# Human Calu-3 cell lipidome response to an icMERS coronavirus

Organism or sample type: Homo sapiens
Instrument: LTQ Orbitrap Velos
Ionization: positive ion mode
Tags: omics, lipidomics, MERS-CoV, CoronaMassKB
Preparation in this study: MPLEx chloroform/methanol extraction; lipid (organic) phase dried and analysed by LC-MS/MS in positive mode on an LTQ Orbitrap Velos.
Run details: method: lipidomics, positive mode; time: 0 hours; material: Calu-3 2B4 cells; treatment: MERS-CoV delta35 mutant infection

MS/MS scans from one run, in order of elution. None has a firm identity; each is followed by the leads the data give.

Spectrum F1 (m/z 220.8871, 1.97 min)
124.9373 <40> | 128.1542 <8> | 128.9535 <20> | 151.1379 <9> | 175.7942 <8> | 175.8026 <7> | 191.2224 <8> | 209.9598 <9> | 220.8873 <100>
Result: Reads as inorganic or metal-containing ion.

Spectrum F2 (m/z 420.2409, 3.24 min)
108.9952 <9> C2H5O3S+ | 121.0647 <59> C8H9O+ | 153.0216 <85> C4H9O4S+ | 165.0913 <14> C10H13O2+ | 197.0477 <28> C6H13O5S+ | 233.1894 <2> | 291.0897 <100> C12H19O6S+ | 325.0412 <2> | 335.2942 <2> | 420.2399 <2> C20H38NO6S+ precursor
Result: [M+NH4]+ of C20H34O6S; a weak lead is entsufon, CC(C)(C)CC(C)(C)c1ccc(OCCOCCOCCS(=O)(=O)O)cc1 or something close to it. Likely class: Benzene and substituted derivatives.
Candidates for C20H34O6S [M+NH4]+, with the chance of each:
entsufon, CC(C)(C)CC(C)(C)c1ccc(OCCOCCOCCS(=O)(=O)O)cc1, p=49%
something else, p=51%

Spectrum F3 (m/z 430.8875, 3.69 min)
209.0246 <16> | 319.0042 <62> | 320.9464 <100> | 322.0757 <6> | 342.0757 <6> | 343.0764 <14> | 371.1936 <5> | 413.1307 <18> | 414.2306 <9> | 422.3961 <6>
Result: Reads as inorganic or metal-containing ion. A better scan would help confirm this.

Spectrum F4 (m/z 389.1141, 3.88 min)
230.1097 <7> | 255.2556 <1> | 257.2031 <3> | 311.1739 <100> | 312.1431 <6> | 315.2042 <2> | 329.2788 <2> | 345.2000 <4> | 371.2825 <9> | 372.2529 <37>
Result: The ion is C17H22N2NaO5S+. This ion alone may not settle the call. Some main peaks are unassigned, so the spectrum may be mixed.

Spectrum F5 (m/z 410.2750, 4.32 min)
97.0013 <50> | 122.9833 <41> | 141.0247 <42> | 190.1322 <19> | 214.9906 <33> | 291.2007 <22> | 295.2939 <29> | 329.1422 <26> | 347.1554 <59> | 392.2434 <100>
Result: No confident match or formula.

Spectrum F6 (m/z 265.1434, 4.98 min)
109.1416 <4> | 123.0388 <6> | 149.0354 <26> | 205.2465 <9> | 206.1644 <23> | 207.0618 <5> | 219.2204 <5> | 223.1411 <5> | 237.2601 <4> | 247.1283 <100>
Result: The ion is C15H21O4+. A better scan would help confirm this. Some main peaks are unassigned, so the spectrum may be mixed.

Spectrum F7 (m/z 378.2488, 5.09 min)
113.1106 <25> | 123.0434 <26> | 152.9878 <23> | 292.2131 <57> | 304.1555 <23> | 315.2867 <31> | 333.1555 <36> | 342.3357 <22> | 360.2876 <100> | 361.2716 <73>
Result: Tentative composition C18H36NO7+. This ion alone may not settle the call. Some main peaks are unassigned, so the spectrum may be mixed.

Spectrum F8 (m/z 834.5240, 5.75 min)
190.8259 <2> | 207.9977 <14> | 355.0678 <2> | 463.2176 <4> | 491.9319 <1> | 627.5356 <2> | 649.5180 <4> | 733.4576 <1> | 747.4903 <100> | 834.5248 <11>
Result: Tentative composition C44H78NNaO10P+.

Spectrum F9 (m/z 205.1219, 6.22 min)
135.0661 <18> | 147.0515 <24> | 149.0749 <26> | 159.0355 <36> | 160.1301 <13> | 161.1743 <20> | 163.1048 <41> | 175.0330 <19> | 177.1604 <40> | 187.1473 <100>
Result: The ion is C13H17O2+. A better scan would help confirm this. Some main peaks are unassigned, so the spectrum may be mixed.

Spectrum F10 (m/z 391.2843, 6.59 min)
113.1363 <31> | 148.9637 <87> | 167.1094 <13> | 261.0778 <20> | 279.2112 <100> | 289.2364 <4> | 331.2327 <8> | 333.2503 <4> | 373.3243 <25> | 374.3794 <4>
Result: Tentative composition C24H39O4+. Some main peaks are unassigned, so the spectrum may be mixed.

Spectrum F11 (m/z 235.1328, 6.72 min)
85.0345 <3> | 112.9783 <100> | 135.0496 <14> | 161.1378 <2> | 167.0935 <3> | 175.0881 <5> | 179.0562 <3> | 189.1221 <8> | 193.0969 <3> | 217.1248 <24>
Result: The ion is C14H19O3+. A better scan would help confirm this. Some main peaks are unassigned, so the spectrum may be mixed.

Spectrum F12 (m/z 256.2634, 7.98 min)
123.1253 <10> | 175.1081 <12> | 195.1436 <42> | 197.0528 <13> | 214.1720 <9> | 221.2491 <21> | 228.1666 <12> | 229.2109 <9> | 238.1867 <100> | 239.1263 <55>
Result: Tentative composition C16H34NO+.

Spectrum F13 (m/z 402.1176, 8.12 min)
128.9534 <3> | 183.1014 <3> | 201.1107 <3> | 220.1855 <2> | 262.0050 <2> | 269.0067 <2> | 277.0297 <2> | 368.7546 <2> | 383.1687 <2> | 385.0917 <100> C20H17O8+
Result: Tentative composition C20H20NO8+.

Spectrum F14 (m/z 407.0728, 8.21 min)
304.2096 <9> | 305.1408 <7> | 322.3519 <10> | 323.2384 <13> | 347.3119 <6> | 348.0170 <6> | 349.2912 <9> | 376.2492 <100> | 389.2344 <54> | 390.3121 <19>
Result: Tentative composition C20H16NaO8+. This ion alone may not settle the call. Some main peaks are unassigned, so the spectrum may be mixed.

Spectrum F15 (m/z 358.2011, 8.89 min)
116.0529 <4> | 116.9681 <1> | 135.0805 <6> C9H11O+ | 161.0961 <18> C11H13O+ | 171.0582 <1> | 191.1066 <100> C12H15O2+ (piece *C(C)(C)c1ccc(OCC2CO2)cc1) | 229.9731 <2> | 281.1521 <3> | 302.1864 <11> C19H26O3+• | 351.9076 <1>
Result: [M+NH4]+ of C21H24O4, probably Bisphenol A diglycidyl ether, CC(C)(c1ccc(OCC2CO2)cc1)c1ccc(OCC2CO2)cc1. Likely class: Benzene and substituted derivatives.
Candidates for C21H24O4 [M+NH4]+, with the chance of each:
Bisphenol A diglycidyl ether, CC(C)(c1ccc(OCC2CO2)cc1)c1ccc(OCC2CO2)cc1, p=79%
something else, p=21%

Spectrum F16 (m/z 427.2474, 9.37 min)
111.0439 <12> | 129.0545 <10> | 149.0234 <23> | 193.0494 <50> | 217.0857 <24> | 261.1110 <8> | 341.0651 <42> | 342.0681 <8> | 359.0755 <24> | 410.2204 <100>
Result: Neutral losses: NH3 to 410.2204. Fragments with one fitting formula: 129.0545 C6H9O3+, 111.0439 C6H7O2+.

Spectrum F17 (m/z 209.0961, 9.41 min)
103.0540 <6> C8H7+ | 105.0331 <8> C7H5O+ | 109.1011 <5> | 123.1165 <6> | 131.0490 <63> C9H7O+ | 153.0910 <13> | 163.1484 <7> | 181.1005 <6> C14H13+ | 191.1428 <5> | 209.0962 <100> C15H13O+ precursor
Result: Tentatively Chalcone, O=C(C=Cc1ccccc1)c1ccccc1 (C15H12O, [M+H]+).
Candidates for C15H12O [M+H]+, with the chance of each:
Chalcone, O=C(C=Cc1ccccc1)c1ccccc1, p=58%
something else, p=42%

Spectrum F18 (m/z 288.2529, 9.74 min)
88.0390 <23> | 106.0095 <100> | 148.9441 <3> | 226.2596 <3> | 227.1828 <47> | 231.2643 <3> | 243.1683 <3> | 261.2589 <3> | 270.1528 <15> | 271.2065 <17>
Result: Tentative composition C16H34NO3+. Some main peaks are unassigned, so the spectrum may be mixed.

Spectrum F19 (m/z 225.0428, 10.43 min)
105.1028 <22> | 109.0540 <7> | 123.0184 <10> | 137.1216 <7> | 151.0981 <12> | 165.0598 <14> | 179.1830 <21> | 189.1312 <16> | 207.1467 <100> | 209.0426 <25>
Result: Fragments with one fitting formula: 123.0184 C5H3N2O2+.

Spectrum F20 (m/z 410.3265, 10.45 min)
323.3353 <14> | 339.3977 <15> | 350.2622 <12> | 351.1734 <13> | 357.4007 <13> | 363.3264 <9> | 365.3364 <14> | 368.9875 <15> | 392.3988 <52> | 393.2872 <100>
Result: Tentative composition C24H44NO4+. Some main peaks are unassigned, so the spectrum may be mixed.

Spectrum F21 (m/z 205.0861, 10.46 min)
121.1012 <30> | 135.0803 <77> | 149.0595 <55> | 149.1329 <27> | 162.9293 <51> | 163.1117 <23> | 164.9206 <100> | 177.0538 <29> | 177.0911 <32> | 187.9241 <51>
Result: Tentative composition C12H13O3+. A better scan would help confirm this.

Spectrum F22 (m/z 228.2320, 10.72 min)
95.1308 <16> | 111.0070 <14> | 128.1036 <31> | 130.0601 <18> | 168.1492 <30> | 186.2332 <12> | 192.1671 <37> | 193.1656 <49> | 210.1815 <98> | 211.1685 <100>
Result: Unknown.

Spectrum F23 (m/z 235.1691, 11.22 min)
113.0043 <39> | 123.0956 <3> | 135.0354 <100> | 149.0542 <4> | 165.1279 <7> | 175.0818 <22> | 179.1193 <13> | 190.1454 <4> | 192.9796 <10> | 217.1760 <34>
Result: The ion is C15H23O2+. A better scan would help confirm this. Some main peaks are unassigned, so the spectrum may be mixed.

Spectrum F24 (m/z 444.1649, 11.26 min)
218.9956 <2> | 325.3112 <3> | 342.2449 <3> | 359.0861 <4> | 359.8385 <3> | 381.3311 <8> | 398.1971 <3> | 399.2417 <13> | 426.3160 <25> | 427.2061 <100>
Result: The ion is C23H26NO8+. A better scan would help confirm this. Some main peaks are unassigned, so the spectrum may be mixed.

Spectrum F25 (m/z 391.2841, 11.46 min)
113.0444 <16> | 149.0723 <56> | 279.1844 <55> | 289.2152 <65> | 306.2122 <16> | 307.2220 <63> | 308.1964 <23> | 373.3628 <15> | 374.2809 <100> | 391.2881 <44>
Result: Tentative composition C24H39O4+. Some main peaks are unassigned, so the spectrum may be mixed.

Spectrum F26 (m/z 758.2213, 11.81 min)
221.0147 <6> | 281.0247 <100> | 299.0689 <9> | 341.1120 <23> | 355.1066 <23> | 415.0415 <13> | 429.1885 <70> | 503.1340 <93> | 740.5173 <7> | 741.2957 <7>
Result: Reads as siloxane background ion. A better scan would help confirm this.

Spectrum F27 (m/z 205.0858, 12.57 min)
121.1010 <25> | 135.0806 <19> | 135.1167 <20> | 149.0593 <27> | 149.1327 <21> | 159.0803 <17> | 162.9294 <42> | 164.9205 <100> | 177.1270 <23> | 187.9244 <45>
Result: Tentative composition C12H13O3+. This spectrum alone may not be enough to confirm it.

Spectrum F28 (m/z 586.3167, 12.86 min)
128.9542 <5> | 133.0649 <10> C9H9O+ | 135.0804 <100> C9H11O+ | 173.0961 <9> C12H13O+ | 191.1071 <7> C12H15O2+ | 285.1486 <49> C18H21O3+ | 325.1796 <42> C21H25O3+ | 377.2403 <3> | 419.2251 <9> | 569.2899 <60> C36H41O6+
Result: [M+NH4]+ of C36H40O6; a weak lead is CC(C)(c1ccc(O)cc1)c1ccc(OCC(O)COc2ccc(C(C)(C)c3ccc(OCC4CO4)cc3)cc2)cc1 or something close to it. Likely class: Benzene and substituted derivatives.
Candidates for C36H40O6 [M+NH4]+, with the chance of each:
CC(C)(c1ccc(O)cc1)c1ccc(OCC(O)COc2ccc(C(C)(C)c3ccc(OCC4CO4)cc3)cc2)cc1, p=39%
CC1(C)c2ccc(cc2)OCC(O)COc2ccc(cc2)C(C)(C)c2ccc(cc2)OCC(O)COc2ccc1cc2, p=32%
something else, p=29%

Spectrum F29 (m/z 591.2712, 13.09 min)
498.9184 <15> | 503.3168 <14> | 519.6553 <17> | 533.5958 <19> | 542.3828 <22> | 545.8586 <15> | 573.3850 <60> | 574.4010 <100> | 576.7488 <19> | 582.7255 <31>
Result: Tentative composition C36H40NaO6+. This ion alone may not settle the call.

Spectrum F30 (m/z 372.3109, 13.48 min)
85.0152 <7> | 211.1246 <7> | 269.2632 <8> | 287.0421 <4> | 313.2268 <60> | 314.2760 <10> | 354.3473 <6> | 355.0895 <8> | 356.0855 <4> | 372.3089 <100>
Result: Tentative composition C21H42NO4+. A better scan would help confirm this.
